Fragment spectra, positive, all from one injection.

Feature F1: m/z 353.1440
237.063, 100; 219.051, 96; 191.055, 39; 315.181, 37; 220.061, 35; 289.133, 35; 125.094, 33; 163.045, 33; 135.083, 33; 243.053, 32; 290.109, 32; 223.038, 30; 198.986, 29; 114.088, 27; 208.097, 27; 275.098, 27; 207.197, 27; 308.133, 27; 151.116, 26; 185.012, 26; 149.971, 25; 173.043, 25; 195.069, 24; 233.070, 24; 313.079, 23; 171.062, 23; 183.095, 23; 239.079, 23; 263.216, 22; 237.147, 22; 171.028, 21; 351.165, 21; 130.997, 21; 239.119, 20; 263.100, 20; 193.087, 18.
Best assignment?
Best ion formula, uncertain: C20H21N2O4+. This scan alone may not settle the call. Estimated probability 0.53. RT = 1.1 min

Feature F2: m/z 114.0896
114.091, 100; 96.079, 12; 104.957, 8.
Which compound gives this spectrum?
The ion is C6H12NO+. This scan alone may not settle the call. Estimated probability 0.96. RT = 2.5 min.
Candidates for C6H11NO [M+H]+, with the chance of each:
  0.23 Caprolactam, OC1=NCCCCC1
  0.04 5-iminohexan-3-one, CCC(=O)CC(C)=N
  0.73 other

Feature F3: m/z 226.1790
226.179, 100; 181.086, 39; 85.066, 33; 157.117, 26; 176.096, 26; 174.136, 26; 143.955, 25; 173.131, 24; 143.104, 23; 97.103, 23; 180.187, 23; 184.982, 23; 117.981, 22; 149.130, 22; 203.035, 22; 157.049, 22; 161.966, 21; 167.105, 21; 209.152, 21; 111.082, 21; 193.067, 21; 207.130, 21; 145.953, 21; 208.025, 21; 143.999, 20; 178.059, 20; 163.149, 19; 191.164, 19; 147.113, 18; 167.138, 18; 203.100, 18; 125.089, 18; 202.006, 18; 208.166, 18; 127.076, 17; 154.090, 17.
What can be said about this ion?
Fragment formulas: 173.131 C13H17+, 97.103 C7H13+, 85.066 C5H9O+. Best ion formula, uncertain: C13H24NO2+. Much of the strong signal is not assigned to this ion. RT = 4.2 min

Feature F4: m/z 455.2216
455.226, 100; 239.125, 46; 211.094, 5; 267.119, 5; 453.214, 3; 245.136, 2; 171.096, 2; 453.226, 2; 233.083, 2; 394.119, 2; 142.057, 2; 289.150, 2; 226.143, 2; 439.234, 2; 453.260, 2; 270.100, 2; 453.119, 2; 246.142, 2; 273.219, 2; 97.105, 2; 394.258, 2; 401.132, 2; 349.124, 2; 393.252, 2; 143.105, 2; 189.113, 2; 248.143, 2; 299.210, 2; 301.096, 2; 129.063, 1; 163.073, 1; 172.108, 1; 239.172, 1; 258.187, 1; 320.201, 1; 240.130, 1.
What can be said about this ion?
Best ion formula, uncertain: C21H36NaO9+. RT = 4.4 min

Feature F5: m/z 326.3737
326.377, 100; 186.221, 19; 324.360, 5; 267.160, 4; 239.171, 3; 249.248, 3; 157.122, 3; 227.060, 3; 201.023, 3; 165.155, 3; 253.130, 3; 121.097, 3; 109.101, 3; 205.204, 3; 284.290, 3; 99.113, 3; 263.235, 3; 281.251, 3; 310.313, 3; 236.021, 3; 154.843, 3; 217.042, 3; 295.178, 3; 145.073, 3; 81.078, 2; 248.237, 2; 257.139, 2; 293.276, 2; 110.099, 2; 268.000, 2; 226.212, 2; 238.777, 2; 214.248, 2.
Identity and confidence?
Best ion formula, uncertain: C22H48N+. This scan alone may not settle the call. RT = 6.7 min

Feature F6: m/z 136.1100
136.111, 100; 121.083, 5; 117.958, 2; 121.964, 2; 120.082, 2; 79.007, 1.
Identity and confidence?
Best ion formula, uncertain: C9H14N+. This scan alone may not settle the call. RT = 8.5 min

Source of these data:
Organism: Homo sapiens
Mass spectrometer: maXis
Study design: Molecular traces left on hands and phones were sampled from volunteers, repeated 4 months after a first collection. The study asks how stable personal skin and lifestyle chemistry is on hands and phones over time.
Run details: time: 4 months after first collection (Time2); extract: ethanol-water (1:1); material: hand skin swab; method: maXis Impact, ESI positive
Title: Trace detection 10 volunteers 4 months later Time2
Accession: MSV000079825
